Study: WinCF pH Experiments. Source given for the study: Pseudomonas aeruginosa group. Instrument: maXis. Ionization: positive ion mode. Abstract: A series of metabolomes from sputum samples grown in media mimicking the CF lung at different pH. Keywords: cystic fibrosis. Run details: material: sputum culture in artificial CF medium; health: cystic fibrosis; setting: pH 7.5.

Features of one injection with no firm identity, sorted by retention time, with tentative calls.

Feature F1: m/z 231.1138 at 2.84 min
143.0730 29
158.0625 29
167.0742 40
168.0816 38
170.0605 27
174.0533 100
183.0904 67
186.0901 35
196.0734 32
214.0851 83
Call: Likely formula C13H14N2O2 ([M+H]+, ion C13H15N2O2+).

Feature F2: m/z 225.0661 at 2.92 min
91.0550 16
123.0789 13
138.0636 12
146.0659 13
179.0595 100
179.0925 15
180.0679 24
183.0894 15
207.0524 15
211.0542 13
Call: Tentatively phenazine-1-carboxylic acid, O=C(O)c1cccc2nc3ccccc3nc12 (C13H8N2O2, [M+H]+).

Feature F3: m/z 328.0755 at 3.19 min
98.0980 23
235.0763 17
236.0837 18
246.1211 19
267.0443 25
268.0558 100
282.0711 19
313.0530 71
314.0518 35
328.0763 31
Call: Precursor loses CH2O2 to 282.0711. Formula: undetermined. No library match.
